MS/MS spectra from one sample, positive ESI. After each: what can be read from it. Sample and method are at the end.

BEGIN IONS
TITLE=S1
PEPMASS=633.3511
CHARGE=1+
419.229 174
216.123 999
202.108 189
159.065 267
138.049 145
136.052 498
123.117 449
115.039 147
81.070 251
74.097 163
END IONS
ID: Fragments with one fitting formula: 123.117 C9H15+, 115.039 C5H7O3+, 81.070 C6H9+, 74.097 C4H12N+. Retention time: 7.6 min.

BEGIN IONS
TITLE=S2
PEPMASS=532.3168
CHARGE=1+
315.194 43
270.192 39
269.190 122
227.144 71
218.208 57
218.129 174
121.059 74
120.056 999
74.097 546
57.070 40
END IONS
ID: Fragments with one fitting formula: 120.056 C6H6N3+, 74.097 C4H12N+. Retention time: 7.5 min.

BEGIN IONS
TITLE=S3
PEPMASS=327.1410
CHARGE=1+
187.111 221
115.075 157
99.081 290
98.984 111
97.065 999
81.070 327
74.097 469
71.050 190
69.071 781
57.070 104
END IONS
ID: Fragments with one fitting formula: 115.075 C6H11O2+, 99.081 C6H11O+, 97.065 C6H9O+, 81.070 C6H9+, 74.097 C4H12N+. Retention time: 8.0 min.

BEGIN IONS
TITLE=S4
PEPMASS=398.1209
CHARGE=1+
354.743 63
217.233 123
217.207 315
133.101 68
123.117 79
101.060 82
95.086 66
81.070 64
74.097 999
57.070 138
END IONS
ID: Fragments with one fitting formula: 123.117 C9H15+, 101.060 C5H9O2+, 95.086 C7H11+, 81.070 C6H9+, 74.097 C4H12N+, 57.070 C4H9+. Retention time: 8.1 min.

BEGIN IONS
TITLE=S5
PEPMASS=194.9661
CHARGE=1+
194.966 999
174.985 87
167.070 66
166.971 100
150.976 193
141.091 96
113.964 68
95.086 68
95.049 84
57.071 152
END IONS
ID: Neutral losses: CO to 166.971, CO2 to 150.976. Retention time: 8.0 min.

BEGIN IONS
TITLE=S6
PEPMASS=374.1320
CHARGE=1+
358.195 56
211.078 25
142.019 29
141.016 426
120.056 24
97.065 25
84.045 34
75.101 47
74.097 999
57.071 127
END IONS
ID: Fragments with one fitting formula: 74.097 C4H12N+. Ranked ion formulas (unconfirmed): C16H19F3N3O4+ 0.14. Retention time: 8.1 min.

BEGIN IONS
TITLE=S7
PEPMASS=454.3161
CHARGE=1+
454.313 140 precursor
354.229 204 C19H32NO5+
195.138 244 C12H19O2+
156.138 253 C9H18NO+
142.123 999
100.076 249
81.070 129 C6H9+
74.097 835
57.071 154 C4H9+
56.050 204
END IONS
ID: Ion formula C25H44NO6+; adduct and structure open. A better scan would help confirm this. Retention time: 8.2 min.

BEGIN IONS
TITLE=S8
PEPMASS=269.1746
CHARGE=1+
196.141 130
195.138 999 C12H19O2+ (C3H6O2 lost)
151.148 172 C11H19+
149.132 180 C11H17+
139.075 162 C8H11O2+
137.096 155 C9H13O+
135.080 187 C9H11O+
109.101 362 C8H13+
95.086 194 C7H11+
57.071 249 C4H9+
END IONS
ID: Ion C15H25O4+, likely [M+H]+ of C15H24O4; structure open. Retention time: 7.9 min.

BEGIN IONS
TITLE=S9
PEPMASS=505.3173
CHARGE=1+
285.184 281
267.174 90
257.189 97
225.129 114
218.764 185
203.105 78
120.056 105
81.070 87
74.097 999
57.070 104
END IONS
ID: Fragments with one fitting formula: 120.056 C6H6N3+, 81.070 C6H9+, 74.097 C4H12N+, 57.070 C4H9+. Retention time: 8.1 min.

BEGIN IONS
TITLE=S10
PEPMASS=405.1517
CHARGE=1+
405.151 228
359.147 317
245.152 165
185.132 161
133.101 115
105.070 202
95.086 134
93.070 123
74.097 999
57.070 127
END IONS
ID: Neutral losses: CH2O2 to 359.147. Fragments with one fitting formula: 105.070 C8H9+, 95.086 C7H11+, 93.070 C7H9+, 74.097 C4H12N+, 57.070 C4H9+. Retention time: 7.8 min.

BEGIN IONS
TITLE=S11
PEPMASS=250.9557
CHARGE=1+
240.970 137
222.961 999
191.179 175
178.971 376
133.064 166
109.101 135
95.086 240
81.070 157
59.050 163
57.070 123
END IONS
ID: Neutral losses: CO to 222.961. Retention time: 8.3 min.

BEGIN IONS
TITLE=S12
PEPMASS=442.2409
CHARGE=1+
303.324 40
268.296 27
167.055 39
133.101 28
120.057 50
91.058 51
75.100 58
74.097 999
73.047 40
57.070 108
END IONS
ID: Fragments with one fitting formula: 74.097 C4H12N+. Ranked ion formulas (unconfirmed): C26H36NO3S+ 0.18. Retention time: 7.8 min.

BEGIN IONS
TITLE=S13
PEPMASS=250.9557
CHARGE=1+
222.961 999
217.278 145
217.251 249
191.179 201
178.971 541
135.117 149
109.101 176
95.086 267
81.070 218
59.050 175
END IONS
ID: Neutral losses: CO to 222.961. Retention time: 7.8 min.

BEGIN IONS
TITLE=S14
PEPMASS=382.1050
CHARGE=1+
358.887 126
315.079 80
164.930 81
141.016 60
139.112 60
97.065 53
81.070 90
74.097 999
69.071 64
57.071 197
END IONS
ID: Fragments with one fitting formula: 139.112 C9H15O+, 97.065 C6H9O+, 81.070 C6H9+, 74.097 C4H12N+. Retention time: 7.9 min.

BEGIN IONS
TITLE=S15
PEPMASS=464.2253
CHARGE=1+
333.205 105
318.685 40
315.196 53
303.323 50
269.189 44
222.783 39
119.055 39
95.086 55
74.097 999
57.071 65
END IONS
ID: Fragments with one fitting formula: 95.086 C7H11+, 74.097 C4H12N+. Retention time: 7.8 min.

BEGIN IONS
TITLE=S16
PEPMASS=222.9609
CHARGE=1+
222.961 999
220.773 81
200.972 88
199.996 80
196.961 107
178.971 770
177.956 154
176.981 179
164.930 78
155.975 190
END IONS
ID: Neutral losses: CO2 to 178.971. Retention time: 8.3 min.

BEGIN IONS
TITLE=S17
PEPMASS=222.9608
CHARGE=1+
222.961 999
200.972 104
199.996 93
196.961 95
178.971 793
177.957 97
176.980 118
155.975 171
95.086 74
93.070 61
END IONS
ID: Neutral losses: CO2 to 178.971. Retention time: 7.6 min.

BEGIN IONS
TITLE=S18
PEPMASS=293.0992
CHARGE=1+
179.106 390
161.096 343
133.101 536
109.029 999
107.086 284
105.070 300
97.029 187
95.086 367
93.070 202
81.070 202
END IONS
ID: Fragments with one fitting formula: 161.096 C11H13O+, 109.029 C6H5O2+, 107.086 C8H11+, 105.070 C8H9+, 97.029 C5H5O2+, 95.086 C7H11+, 93.070 C7H9+, 81.070 C6H9+. Retention time: 7.5 min.

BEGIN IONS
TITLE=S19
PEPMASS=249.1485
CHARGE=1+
249.149 327 precursor
231.137 265
222.961 999
195.102 500 C11H15O3+ (C4H6 lost)
178.971 404
175.148 235 C13H19+ (C2H2O3 lost)
119.086 237 C9H11+
107.086 198 C8H11+
95.086 245 C7H11+
57.070 648 C4H9+
END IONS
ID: Ion C15H21O3+, likely [M+H]+ of C15H20O3; structure open. Retention time: 8.0 min.

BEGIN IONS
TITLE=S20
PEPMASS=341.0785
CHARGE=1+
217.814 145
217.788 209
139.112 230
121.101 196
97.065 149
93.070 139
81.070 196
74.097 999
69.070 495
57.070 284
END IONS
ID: Fragments with one fitting formula: 139.112 C9H15O+, 97.065 C6H9O+, 93.070 C7H9+, 81.070 C6H9+, 74.097 C4H12N+, 69.070 C5H9+. Retention time: 7.9 min.

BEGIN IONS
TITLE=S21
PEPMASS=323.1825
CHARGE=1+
323.182 101 precursor
169.158 134 C11H21O+
155.031 999 C5H8NaO4+
111.117 96 C8H15+
95.086 203 C7H11+
83.086 109 C6H11+
74.097 376
69.070 158 C5H9+
59.050 164 C3H7O+
57.071 130 C4H9+
END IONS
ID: Best ion formula, uncertain: C16H28NaO5+. Retention time: 8.2 min.

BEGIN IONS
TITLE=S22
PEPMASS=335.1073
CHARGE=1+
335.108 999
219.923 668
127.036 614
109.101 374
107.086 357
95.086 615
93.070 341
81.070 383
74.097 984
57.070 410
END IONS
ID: Fragments with one fitting formula: 109.101 C8H13+, 107.086 C8H11+, 95.086 C7H11+, 93.070 C7H9+, 81.070 C6H9+, 74.097 C4H12N+, 57.070 C4H9+. Retention time: 7.5 min.

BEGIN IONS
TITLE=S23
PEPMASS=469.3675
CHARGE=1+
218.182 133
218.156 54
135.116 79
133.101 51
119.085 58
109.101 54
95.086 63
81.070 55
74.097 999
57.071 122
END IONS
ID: Fragments with one fitting formula: 119.085 C9H11+, 109.101 C8H13+, 95.086 C7H11+, 81.070 C6H9+, 74.097 C4H12N+. Retention time: 7.3 min.

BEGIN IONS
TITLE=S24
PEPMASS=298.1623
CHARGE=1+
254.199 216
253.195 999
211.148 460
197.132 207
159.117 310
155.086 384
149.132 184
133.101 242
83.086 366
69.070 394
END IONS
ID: Fragments with one fitting formula: 159.117 C12H15+, 155.086 C12H11+, 83.086 C6H11+, 69.070 C5H9+. Retention time: 8.0 min.

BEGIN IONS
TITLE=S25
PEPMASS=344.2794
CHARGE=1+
301.179 785
224.011 98
203.106 99
145.102 103 C11H13+
119.086 106 C9H11+
107.086 124 C8H11+
95.086 122 C7H11+
89.060 89
74.097 999 C4H12N+
57.070 155 C4H9+
END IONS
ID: Best ion formula, uncertain: C19H38NO4+. Retention time: 7.4 min.

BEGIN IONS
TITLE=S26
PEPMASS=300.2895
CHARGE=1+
274.932 999
230.942 197
187.112 181
173.132 196
133.101 447
131.085 198
109.102 330 C8H13+
95.086 174 C7H11+
81.070 172 C6H9+
74.097 849
END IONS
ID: Best ion formula, uncertain: C18H38NO2+. Retention time: 7.7 min.

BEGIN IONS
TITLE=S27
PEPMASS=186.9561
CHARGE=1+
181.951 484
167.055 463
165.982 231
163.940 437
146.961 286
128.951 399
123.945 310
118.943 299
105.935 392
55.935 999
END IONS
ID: Reads as inorganic or metal-containing ion. Retention time: 8.4 min.

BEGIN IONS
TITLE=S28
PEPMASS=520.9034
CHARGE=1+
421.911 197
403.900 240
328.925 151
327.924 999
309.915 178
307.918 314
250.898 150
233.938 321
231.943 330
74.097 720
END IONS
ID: Reads as inorganic or metal-containing ion. Retention time: 7.2 min.

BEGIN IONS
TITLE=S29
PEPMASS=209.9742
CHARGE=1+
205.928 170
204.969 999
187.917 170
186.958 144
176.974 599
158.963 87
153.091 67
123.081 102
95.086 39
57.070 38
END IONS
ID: No confident match or formula. Retention time: 7.7 min.

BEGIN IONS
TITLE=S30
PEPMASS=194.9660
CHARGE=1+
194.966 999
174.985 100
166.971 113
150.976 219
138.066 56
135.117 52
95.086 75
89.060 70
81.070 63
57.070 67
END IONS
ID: Neutral losses: CO to 166.971, CO2 to 150.976. Retention time: 7.4 min.

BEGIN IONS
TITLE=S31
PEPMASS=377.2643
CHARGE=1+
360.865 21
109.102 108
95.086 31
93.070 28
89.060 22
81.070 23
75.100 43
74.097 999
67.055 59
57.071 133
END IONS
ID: Ranked ion formulas (unconfirmed): C18H37N2O6+ 0.80. Under C18H37N2O6+: main product ions: 109.102 C8H13+, 74.097 C4H12N+, 67.055 C5H7+, 57.071 C4H9+. Retention time: 8.5 min.

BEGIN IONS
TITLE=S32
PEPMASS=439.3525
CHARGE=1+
200.164 140 C11H22NO2+
147.116 79 C11H15+
121.101 53
119.086 45 C9H11+
109.102 49 C8H13+
95.086 86 C7H11+
85.065 43 C5H9O+
81.070 82 C6H9+
74.097 999 C4H12N+
57.070 121 C4H9+
END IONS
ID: Best ion formula, uncertain: C25H47N2O4+. This ion alone may not settle the call. Retention time: 8.3 min.

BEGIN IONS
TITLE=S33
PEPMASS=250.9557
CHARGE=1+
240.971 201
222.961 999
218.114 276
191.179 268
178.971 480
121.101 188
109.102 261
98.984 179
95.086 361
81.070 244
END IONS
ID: Neutral losses: CO to 222.961. Retention time: 7.4 min.

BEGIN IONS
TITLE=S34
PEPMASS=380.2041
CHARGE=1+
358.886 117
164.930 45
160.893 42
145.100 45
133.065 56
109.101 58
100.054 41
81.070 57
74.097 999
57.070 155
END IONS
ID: Fragments with one fitting formula: 81.070 C6H9+, 74.097 C4H12N+, 57.070 C4H9+. Ranked ion formulas (unconfirmed): C24H30NOS+ 0.44; C18H31NNaO6+ 0.17. Retention time: 8.3 min.

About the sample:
Source given for the study: environmental samples
Acquired on: Q Exactive HF
Preparation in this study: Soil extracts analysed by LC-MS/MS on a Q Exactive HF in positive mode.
Setting: forest
Material: forest soil
Method: positive mode LC-MS/MS, Q Exactive HF
Project: Tuebingen Forest Soil Meta-Metabolome
Keywords: Soil, Meta-Metabolome
